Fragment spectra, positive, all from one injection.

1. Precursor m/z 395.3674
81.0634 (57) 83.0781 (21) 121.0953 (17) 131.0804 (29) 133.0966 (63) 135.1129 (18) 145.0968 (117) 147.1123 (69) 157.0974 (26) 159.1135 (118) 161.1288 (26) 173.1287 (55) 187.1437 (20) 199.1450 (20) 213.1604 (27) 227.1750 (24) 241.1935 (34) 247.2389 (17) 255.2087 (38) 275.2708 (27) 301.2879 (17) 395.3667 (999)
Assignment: Tentative composition C29H47+. This scan alone may not settle the call. Retention time: 360 s.

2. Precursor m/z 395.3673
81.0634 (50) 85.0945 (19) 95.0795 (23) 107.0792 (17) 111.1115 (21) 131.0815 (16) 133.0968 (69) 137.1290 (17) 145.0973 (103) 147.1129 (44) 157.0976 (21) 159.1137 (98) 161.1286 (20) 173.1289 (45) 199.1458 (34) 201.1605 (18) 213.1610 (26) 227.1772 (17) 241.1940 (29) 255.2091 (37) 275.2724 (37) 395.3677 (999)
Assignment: Tentative composition C29H47+. This scan alone may not settle the call. Retention time: 313 s.

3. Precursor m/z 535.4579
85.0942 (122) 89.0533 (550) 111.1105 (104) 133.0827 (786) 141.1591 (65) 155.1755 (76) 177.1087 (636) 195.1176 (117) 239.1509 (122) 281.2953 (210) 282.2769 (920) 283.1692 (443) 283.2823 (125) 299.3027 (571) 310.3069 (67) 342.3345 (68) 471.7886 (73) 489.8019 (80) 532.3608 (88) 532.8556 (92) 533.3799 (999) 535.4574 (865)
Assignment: Tentative composition C30H63O7+. Some main peaks are unassigned, so the spectrum may be mixed. Retention time: 365 s.

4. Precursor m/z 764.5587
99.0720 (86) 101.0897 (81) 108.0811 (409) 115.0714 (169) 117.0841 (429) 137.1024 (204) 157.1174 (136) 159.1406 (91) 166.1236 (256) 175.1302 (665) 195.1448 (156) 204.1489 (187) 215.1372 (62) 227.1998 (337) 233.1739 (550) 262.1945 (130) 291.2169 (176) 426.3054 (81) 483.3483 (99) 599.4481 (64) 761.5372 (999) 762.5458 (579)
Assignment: Low-mass fragments fit 166.1236 C10H16NO+, 108.0811 C7H10N+. Retention time: 370 s.

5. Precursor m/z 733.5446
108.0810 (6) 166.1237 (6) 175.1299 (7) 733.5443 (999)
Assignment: Composition C38H78NaO11+; not identified further. Another ion of the same compound would help confirm this. Retention time: 360 s.

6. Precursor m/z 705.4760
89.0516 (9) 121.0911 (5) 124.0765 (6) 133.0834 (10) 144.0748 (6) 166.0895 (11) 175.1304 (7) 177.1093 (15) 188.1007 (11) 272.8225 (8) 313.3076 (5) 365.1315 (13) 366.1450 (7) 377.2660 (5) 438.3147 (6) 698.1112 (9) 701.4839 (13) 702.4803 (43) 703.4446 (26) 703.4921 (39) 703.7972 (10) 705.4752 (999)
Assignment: Low-mass fragments fit 144.0748 C5H10N3O2+, 124.0765 C7H10NO+. Retention time: 315 s.

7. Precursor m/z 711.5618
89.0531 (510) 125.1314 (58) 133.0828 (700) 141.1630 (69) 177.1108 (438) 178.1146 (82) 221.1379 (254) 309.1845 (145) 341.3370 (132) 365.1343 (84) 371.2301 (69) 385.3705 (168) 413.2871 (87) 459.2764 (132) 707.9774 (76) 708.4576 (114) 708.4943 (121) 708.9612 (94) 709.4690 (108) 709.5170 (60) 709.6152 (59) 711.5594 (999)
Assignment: C38H79O11+; most likely C38H78O11 as [M+H]+. No structure assigned. Retention time: 362 s.

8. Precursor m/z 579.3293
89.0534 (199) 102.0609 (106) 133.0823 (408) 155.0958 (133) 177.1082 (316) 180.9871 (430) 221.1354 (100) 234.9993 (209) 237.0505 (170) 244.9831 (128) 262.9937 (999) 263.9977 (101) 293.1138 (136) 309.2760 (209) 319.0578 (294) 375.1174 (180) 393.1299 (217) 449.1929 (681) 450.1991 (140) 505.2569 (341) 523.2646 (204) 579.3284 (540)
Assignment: Tentative composition C28H52O10P+. Another ion of the same compound would help confirm this. Retention time: 320 s.
Annotated peaks: m/z 180.9871 C4H6O6P+; m/z 221.1354 C10H21O5+; m/z 237.0505 C8H14O6P+; m/z 244.9831 C8H6O7P+; m/z 309.2760 C20H37O2+; m/z 393.1299 C16H26O9P+; m/z 449.1929 C20H34O9P+; m/z 505.2569 C24H42O9P+; m/z 523.2646 C24H44O10P+; m/z 579.3284 C28H52O10P+ (precursor)

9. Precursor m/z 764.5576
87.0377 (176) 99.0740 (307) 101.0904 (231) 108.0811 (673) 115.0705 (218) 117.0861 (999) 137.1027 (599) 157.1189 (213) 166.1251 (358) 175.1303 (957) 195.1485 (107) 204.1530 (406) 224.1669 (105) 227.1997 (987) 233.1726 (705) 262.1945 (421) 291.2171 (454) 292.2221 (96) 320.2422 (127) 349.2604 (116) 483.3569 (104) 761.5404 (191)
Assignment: Tentative composition C42H79NNaO9+. Another ion of the same compound would help confirm this. Retention time: 372 s.

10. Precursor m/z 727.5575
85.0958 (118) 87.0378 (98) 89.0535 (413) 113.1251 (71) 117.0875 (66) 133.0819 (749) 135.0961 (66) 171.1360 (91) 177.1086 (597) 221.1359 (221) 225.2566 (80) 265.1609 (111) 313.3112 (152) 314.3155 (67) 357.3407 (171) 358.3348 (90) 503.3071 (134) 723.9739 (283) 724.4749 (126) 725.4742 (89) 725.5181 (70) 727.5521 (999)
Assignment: Composition C38H79O12+; not identified further. Another ion of the same compound would help confirm this. Some main peaks are unassigned, so the spectrum may be mixed. Retention time: 337 s.

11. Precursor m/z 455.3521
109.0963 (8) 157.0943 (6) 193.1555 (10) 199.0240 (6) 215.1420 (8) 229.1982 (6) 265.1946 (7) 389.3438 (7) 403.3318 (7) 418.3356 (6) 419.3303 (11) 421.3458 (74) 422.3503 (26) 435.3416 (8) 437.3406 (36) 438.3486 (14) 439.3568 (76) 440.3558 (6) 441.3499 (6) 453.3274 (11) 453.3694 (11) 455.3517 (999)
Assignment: Tentative composition C30H47O3+. This scan alone may not settle the call. Retention time: 318 s.

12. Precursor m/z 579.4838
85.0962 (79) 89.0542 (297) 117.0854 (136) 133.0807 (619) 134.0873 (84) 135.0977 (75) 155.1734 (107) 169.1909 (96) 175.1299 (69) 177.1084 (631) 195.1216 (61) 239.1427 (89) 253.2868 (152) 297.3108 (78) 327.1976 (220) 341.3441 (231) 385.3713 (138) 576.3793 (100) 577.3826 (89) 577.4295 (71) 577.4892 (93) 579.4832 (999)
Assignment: Composition C32H67O8+; not identified further. This scan alone may not settle the call. Some main peaks are unassigned, so the spectrum may be mixed. Retention time: 364 s.

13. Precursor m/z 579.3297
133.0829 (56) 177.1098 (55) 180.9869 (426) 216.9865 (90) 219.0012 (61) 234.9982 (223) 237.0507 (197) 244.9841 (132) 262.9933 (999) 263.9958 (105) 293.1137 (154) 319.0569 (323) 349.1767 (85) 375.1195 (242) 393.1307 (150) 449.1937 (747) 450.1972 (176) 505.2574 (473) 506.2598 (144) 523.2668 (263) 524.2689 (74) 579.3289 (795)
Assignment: Tentative composition C28H52O10P+. Retention time: 319 s.
Annotated peaks: m/z 177.1098 C8H17O4+; m/z 216.9865 C7H6O6P+; m/z 234.9982 C7H8O7P+; m/z 237.0507 C8H14O6P+; m/z 244.9841 C8H6O7P+; m/z 262.9933 C8H8O8P+; m/z 349.1767 C16H30O6P+; m/z 393.1307 C16H26O9P+; m/z 449.1937 C20H34O9P+; m/z 505.2574 C24H42O9P+; m/z 523.2668 C24H44O10P+; m/z 579.3289 C28H52O10P+ (precursor)

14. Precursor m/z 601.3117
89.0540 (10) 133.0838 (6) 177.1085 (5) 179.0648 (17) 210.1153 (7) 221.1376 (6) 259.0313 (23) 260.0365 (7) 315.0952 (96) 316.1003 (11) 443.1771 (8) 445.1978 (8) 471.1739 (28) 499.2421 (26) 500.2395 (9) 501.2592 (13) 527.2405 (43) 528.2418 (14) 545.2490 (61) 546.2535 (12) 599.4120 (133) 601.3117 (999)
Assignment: C28H51NaO10P+; most likely C28H51O10P as [M+Na]+. No structure assigned. This scan alone may not settle the call. Retention time: 318 s.
Annotated peaks: m/z 133.0838 C6H13O3+; m/z 221.1376 C10H21O5+; m/z 443.1771 C19H33NaO8P+; m/z 471.1739 C20H33NaO9P+; m/z 527.2405 C24H41NaO9P+; m/z 545.2490 C24H43NaO10P+; m/z 601.3117 C28H51NaO10P+ (precursor)

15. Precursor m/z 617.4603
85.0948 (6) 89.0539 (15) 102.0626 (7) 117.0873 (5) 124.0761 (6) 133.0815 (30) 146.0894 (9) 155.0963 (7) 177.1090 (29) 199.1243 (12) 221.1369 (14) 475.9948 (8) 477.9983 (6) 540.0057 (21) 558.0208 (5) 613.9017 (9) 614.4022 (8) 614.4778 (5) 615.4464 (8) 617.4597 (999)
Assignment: Composition C32H66NaO9+; not identified further. Another ion of the same compound would help confirm this. Retention time: 340 s.

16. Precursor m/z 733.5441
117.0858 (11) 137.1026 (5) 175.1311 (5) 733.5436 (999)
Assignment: Composition C38H78NaO11+; not identified further. Another ion of the same compound would help confirm this. Retention time: 360 s.

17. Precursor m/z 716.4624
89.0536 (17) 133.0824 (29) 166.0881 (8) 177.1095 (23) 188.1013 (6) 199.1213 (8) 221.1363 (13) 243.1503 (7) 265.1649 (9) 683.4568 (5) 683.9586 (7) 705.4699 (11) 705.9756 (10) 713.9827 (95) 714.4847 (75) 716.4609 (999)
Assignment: Tentative composition C34H70NO12S+. This scan alone may not settle the call. Retention time: 325 s.

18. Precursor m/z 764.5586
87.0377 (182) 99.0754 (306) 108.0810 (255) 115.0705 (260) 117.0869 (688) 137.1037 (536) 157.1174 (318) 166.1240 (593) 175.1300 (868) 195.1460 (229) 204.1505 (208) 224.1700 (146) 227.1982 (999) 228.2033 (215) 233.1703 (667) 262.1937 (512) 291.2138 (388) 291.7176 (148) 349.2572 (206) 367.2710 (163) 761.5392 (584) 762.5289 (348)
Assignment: Tentative composition C42H79NNaO9+. Another ion of the same compound would help confirm this. Retention time: 371 s.

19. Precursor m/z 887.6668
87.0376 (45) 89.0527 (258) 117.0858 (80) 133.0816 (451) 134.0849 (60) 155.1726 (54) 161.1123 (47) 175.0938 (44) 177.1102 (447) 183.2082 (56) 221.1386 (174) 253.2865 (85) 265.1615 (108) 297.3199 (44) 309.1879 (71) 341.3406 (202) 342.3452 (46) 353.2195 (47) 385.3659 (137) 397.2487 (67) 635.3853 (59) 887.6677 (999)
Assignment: Tentative composition C46H95O15+. Retention time: 357 s.
Annotated peaks: m/z 177.1102 C8H17O4+; m/z 183.2082 C13H27+; m/z 221.1386 C10H21O5+; m/z 253.2865 C18H37+; m/z 265.1615 C12H25O6+; m/z 309.1879 C14H29O7+; m/z 341.3406 C22H45O2+; m/z 385.3659 C24H49O3+; m/z 397.2487 C29H33O+; m/z 635.3853 C28H59O15+; m/z 887.6677 C46H95O15+ (precursor)

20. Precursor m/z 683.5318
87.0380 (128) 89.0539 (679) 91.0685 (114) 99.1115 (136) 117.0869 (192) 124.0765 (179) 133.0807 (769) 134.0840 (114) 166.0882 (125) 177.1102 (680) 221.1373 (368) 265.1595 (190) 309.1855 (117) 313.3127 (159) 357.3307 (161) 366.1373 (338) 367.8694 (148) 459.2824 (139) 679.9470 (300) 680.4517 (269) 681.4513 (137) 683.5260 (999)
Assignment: Tentative composition C36H75O11+. This scan alone may not settle the call. Retention time: 338 s.

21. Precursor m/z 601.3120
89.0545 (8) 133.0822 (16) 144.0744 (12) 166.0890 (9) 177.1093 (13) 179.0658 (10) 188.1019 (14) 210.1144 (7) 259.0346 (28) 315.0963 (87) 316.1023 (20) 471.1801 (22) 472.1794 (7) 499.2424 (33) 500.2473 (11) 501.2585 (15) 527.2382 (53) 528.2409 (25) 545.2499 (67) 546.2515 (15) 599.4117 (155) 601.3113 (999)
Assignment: C28H51NaO10P+; most likely C28H51O10P as [M+Na]+. No structure assigned. This scan alone may not settle the call. Retention time: 319 s.
Annotated peaks: m/z 179.0658 C8H12NaO3+; m/z 527.2382 C24H41NaO9P+; m/z 545.2499 C24H43NaO10P+; m/z 601.3113 C28H51NaO10P+ (precursor)

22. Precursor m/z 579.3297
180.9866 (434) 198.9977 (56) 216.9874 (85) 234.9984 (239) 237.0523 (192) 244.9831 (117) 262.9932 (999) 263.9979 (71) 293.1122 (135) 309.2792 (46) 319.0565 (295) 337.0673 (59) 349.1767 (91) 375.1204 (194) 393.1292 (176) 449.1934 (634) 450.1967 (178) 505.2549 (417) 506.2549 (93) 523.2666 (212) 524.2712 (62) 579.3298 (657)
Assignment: Tentative composition C28H52O10P+. Retention time: 318 s.
Annotated peaks: m/z 198.9977 C4H8O7P+; m/z 216.9874 C7H6O6P+; m/z 234.9984 C7H8O7P+; m/z 244.9831 C8H6O7P+; m/z 262.9932 C8H8O8P+; m/z 293.1122 C12H22O6P+; m/z 309.2792 C20H37O2+; m/z 337.0673 C12H18O9P+; m/z 349.1767 C16H30O6P+; m/z 393.1292 C16H26O9P+; m/z 449.1934 C20H34O9P+; m/z 505.2549 C24H42O9P+; m/z 523.2666 C24H44O10P+; m/z 579.3298 C28H52O10P+ (precursor)

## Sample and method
Organism: Homo sapiens
Instrument: maXis
Clinical group: healthy
Material: skin
Dataset: DrugMetabolism
